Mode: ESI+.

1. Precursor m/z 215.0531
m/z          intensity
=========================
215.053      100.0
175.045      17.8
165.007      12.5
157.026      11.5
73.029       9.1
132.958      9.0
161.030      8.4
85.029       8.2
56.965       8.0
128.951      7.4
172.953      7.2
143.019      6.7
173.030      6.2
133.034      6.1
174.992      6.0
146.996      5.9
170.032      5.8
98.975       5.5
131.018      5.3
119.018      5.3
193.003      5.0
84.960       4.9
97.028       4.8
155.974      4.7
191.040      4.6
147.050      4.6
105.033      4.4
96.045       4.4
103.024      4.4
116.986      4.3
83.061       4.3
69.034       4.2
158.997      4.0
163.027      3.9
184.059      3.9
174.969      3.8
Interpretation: Tentative composition C7H12NaO6+. Another ion of the same compound would help confirm this. Elutes at 0.3 min.

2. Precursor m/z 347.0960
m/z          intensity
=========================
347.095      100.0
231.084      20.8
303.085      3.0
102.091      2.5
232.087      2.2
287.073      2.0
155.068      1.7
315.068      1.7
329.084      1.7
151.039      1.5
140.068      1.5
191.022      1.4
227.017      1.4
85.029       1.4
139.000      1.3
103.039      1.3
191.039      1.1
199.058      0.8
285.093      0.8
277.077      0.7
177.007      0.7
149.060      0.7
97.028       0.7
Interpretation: Tentative composition C12H20NaO10+. Elutes at 0.3 min.
Peaks: m/z 85.029 C4H5O2+ | m/z 103.039 C4H7O3+ | m/z 139.000 C4H4NaO4+ | m/z 151.039 C8H7O3+ | m/z 155.068 C6H12NaO3+ | m/z 231.084 C8H16NaO6+ | m/z 287.073 C10H16NaO8+ | m/z 315.068 C11H16NaO9+ | m/z 329.084 C12H18NaO9+ | m/z 347.095 C12H20NaO10+ precursor

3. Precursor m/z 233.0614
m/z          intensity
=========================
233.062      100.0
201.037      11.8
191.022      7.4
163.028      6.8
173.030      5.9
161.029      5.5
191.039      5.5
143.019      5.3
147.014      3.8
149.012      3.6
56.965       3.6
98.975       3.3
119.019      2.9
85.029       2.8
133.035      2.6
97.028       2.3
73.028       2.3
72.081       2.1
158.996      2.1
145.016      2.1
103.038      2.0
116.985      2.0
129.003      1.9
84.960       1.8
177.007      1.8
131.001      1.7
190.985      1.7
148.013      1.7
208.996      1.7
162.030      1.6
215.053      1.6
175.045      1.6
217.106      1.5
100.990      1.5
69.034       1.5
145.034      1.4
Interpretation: Ion formula C7H14NaO7+; adduct and structure open. A better scan would help confirm this. Elutes at 0.3 min.

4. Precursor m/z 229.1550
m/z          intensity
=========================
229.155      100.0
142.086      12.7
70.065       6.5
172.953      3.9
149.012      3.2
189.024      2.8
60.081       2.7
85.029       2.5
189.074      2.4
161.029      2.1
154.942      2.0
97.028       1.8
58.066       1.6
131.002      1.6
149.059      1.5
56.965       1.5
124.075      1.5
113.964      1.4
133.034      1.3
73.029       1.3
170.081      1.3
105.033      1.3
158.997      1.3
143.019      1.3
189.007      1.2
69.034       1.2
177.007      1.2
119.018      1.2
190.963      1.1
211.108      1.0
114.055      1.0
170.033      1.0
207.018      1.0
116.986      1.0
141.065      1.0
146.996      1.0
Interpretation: Ion C11H21N2O3+, likely [M+H]+ of C11H20N2O3; structure open. A better scan would help confirm this. Elutes at 0.3 min.
Peaks: m/z 58.066 C3H8N+ | m/z 60.081 C3H10N+ | m/z 69.034 C4H5O+ | m/z 70.065 C4H8N+ | m/z 73.029 C3H5O2+ | m/z 85.029 C4H5O2+ | m/z 97.028 C5H5O2+ | m/z 105.033 C7H5O+ | m/z 114.055 C5H8NO2+ | m/z 124.075 C7H10NO+ | m/z 141.065 C6H9N2O2+ | m/z 142.086 C7H12NO2+ | m/z 170.081 C8H12NO3+ | m/z 229.155 C11H21N2O3+ precursor

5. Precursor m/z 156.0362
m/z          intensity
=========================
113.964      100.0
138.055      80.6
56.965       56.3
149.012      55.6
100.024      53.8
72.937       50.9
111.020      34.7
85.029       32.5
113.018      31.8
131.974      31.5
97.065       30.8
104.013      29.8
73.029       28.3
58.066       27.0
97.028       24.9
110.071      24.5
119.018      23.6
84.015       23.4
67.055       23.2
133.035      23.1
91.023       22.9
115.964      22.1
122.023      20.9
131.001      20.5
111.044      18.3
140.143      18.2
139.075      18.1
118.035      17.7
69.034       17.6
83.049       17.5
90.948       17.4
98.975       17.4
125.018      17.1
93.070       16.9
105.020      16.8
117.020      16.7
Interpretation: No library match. Formula: undetermined. Elutes at 0.3 min.

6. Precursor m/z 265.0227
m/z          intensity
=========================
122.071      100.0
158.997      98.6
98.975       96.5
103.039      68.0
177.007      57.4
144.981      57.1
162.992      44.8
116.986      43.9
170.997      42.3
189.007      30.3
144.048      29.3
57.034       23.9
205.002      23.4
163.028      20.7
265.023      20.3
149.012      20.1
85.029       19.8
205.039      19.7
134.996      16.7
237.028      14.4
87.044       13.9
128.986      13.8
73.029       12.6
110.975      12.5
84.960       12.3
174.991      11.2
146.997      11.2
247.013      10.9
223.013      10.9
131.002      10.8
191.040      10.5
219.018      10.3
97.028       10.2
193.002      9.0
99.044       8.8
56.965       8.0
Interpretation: Probably not a sample metabolite as such: calcium adduct ion, CaC7H13O8+. A better scan would help confirm this. Elutes at 0.3 min.

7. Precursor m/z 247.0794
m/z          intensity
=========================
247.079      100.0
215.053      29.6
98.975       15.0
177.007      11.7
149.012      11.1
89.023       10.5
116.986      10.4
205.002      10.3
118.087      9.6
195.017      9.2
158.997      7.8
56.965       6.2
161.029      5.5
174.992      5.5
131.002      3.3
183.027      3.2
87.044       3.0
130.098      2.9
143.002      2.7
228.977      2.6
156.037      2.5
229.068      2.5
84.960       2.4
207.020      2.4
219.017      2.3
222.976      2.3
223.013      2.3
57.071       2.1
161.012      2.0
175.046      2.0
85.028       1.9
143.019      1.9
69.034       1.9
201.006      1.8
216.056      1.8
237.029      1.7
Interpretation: Tentative composition C8H16NaO7+. A better scan would help confirm this. Elutes at 0.3 min.

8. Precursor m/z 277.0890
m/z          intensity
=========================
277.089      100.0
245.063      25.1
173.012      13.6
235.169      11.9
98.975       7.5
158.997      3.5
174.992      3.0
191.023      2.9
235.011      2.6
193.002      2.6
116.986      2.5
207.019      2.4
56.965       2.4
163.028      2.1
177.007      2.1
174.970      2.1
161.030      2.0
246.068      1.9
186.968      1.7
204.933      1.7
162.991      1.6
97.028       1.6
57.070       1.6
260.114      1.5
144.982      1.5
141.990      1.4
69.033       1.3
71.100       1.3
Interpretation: Reads as metal adduct ion. Elutes at 0.3 min.

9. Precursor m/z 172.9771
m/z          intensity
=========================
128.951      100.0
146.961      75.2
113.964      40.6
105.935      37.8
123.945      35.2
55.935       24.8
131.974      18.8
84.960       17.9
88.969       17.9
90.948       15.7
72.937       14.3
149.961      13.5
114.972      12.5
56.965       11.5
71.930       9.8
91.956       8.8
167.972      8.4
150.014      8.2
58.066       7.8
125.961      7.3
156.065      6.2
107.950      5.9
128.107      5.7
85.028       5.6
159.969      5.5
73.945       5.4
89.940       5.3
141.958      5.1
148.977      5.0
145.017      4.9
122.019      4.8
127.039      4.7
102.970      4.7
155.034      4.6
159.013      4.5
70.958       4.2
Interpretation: Reads as inorganic or metal-containing ion. Elutes at 0.4 min.

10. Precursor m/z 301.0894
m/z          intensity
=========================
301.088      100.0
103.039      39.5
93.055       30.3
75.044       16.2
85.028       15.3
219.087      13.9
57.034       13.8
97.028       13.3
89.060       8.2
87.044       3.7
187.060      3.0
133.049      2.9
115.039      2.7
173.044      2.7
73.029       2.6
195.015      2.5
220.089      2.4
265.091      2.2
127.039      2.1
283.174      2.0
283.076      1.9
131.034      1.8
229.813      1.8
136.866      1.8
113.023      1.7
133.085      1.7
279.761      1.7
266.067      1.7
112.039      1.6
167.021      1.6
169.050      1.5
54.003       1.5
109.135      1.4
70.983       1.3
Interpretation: Ion formula C11H18NaO8+; adduct and structure open. A better scan would help confirm this. Elutes at 0.4 min.
Peaks: m/z 57.034 C3H5O+ | m/z 73.029 C3H5O2+ | m/z 75.044 C3H7O2+ | m/z 85.028 C4H5O2+ | m/z 87.044 C4H7O2+ | m/z 89.060 C4H9O2+ | m/z 93.055 C3H9O3+ | m/z 97.028 C5H5O2+ | m/z 103.039 C4H7O3+ | m/z 113.023 C5H5O3+ | m/z 115.039 C5H7O3+ | m/z 127.039 C6H7O3+ | m/z 131.034 C5H7O4+ | m/z 133.049 C5H9O4+ | m/z 133.085 C6H13O3+ | m/z 173.044 C7H9O5+ | m/z 187.060 C8H11O5+ | m/z 219.087 C9H15O6+ | m/z 301.088 C11H18NaO8+ precursor

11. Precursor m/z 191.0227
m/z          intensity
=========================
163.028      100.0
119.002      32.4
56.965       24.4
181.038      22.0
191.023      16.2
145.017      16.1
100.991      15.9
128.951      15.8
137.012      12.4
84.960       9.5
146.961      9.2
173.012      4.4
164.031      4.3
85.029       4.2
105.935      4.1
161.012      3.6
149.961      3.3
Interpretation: Probably not a sample metabolite as such: calcium adduct ion, CaC5H11O5+. Elutes at 0.4 min.

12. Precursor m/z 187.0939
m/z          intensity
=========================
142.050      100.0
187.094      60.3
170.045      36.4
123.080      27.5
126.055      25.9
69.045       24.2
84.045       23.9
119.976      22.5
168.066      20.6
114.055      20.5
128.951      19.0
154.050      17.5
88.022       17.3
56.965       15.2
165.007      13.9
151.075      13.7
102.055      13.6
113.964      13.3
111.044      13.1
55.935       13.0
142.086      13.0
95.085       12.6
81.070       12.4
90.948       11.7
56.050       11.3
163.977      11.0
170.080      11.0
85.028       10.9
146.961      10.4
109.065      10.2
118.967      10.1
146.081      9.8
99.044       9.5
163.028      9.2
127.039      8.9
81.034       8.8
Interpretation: Tentative composition C7H16NaO4+. May be an in-source fragment. Much of the strong signal is not assigned to this ion. Elutes at 0.4 min.

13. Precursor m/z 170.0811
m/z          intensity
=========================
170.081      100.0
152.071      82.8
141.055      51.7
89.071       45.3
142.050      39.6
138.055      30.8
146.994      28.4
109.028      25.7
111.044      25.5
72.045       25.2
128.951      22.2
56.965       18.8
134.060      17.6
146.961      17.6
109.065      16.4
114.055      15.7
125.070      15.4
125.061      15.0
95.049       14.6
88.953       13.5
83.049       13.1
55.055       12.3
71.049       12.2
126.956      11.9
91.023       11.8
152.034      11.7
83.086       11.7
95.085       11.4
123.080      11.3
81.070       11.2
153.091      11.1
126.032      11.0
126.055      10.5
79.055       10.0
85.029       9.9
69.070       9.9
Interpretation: Ion C8H12NO3+, likely [M+H]+ of C8H11NO3; structure open. Elutes at 0.4 min.
Peaks: m/z 55.055 C4H7+ | m/z 69.070 C5H9+ | m/z 71.049 C4H7O+ | m/z 72.045 C3H6NO+ | m/z 79.055 C6H7+ | m/z 81.070 C6H9+ | m/z 83.049 C5H7O+ | m/z 83.086 C6H11+ | m/z 85.029 C4H5O2+ | m/z 95.049 C6H7O+ | m/z 95.085 C7H11+ | m/z 109.028 C6H5O2+ | m/z 109.065 C7H9O+ | m/z 111.044 C6H7O2+ | m/z 114.055 C5H8NO2+ | m/z 125.061 C7H9O2+ | m/z 126.032 C6H6O3+• | m/z 126.055 C6H8NO2+ | m/z 134.060 C8H8NO+ | m/z 138.055 C7H8NO2+ | m/z 141.055 C7H9O3+ | m/z 142.050 C6H8NO3+ | m/z 152.071 C8H10NO2+ | m/z 170.081 C8H12NO3+ precursor

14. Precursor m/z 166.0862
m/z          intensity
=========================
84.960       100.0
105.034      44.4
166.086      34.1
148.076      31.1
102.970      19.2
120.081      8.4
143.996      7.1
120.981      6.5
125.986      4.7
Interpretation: Ion formula C9H12NO2+; adduct and structure open. Elutes at 0.4 min.

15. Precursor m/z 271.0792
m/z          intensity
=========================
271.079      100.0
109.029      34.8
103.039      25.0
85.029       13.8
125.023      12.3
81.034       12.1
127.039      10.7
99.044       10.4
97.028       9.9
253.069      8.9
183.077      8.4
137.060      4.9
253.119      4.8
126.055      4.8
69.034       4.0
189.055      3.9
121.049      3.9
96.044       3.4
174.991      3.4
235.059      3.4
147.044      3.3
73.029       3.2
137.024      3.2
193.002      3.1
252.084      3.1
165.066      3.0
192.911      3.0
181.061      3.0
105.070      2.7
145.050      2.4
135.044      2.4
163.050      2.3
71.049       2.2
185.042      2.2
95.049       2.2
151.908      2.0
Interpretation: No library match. Tentative formulas, best first: C10H16NaO7+ (77% of fragment height). The first would be C10H16O7 as [M+Na]+. Under C10H16NaO7+: fragments: 253.069 C10H14NaO6+, 185.042 C6H10NaO5+, 147.044 C9H7O2+, 145.050 C6H9O4+, 137.060 C8H9O2+, 137.024 C7H5O3+, 135.044 C8H7O2+, 127.039 C6H7O3+, 125.023 C6H5O3+, 121.049 C4H9O4+, 109.029 C6H5O2+, 105.070 C8H9+, 103.039 C4H7O3+, 99.044 C5H7O2+, 97.028 C5H5O2+, 95.049 C6H7O+, 85.029 C4H5O2+, 81.034 C5H5O+, 73.029 C3H5O2+, 71.049 C4H7O+, 69.034 C4H5O+. Losses from the precursor: H2O to 253.069. Elutes at 0.4 min.

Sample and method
Sample origin: Homo sapiens
Mass spectrometer: Q Exactive
Sample: method: C18 reverse phase, positive ESI, Q Exactive; extract: ethanol-water (9:1); material: arm skin swab; time: day 3
